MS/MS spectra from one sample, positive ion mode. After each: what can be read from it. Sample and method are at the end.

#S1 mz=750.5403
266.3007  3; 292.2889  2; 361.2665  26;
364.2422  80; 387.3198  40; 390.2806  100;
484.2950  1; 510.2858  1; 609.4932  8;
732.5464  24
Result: Ion formula probably C43H77NO7P+. A better scan would help confirm this. It comes off at 20.2 min.

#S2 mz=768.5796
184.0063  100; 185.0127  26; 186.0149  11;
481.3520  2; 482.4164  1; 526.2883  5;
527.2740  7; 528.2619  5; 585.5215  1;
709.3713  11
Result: Ion formula probably C44H81NO7P+. What was isolated is the M+2 isotope of that ion. It comes off at 19.6 min.

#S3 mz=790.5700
146.9818  12 (C2H5NaO4P+); 184.0732  1; 585.5244  14 (C39H69O3+);
607.5057  32; 731.4989  100 (C41H73NaO7P+ loss of C3H9N); 732.5013  3;
790.5715  20 (C44H82NNaO7P+ (precursor))
Result: Likely formula C44H82NO7P ([M+Na]+, ion C44H82NNaO7P+). Class: Glycerophospholipids. It comes off at 19.9 min.

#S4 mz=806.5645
146.9816  49 (C2H5NaO4P+); 184.0730  11; 491.2528  3;
601.5189  28 (C39H69O4+); 623.5004  100; 747.4927  51 (C41H73NaO8P+ loss of C3H9N);
806.5660  26 (C44H82NNaO8P+ (precursor))
Result: Probably PC 36:3, C44H82NO8P, as [M+Na]+. It comes off at 19.6 min.

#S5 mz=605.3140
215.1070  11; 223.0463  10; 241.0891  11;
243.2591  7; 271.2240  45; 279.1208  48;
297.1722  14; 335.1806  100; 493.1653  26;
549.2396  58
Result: Ion formula C33H51O6P2+; adduct and structure open. A better scan would help confirm this. Much of the strong signal is not assigned to this ion. It comes off at 20.0 min.

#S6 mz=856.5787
146.9817  37 (C2H5NaO4P+); 469.2689  2; 513.2377  5 (C27H39NaO6P+);
651.5343  21 (C43H71O4+); 673.5157  100; 797.5089  14 (C45H75NaO8P+ loss of C3H9N);
856.5820  2 (C48H84NNaO8P+ (precursor))
Result: A weak lead: PC 40:6, C48H84NO8P, [M+Na]+. It comes off at 20.2 min.

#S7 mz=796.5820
184.0147  100 (C7H7NO3P+); 510.3644  2; 526.3896  1;
612.4910  5; 613.4609  2; 735.5925  3;
736.4969  28; 737.4910  12
Result: Likely formula C45H82NO8P ([M+H]+, ion C45H83NO8P+). Class: Glycerophospholipids. It comes off at 19.6 min.

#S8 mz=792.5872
124.9997  2; 146.9818  3; 184.0732  100 (C5H15NO4P+);
586.5286  2; 587.5312  2; 608.5103  4;
609.5130  4; 732.5018  13; 733.5059  14;
792.5848  7 (C46H83NO7P+ (precursor))
Result: Probably PC O-38:6, C46H82NO7P, as [M+H]+. It comes off at 20.0 min.

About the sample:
Species: Homo sapiens
Mass spectrometer: LTQ Velos ETD
Method: LC-MS/MS lipidomics positive mode
Clinical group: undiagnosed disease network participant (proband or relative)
Material: blood plasma
Data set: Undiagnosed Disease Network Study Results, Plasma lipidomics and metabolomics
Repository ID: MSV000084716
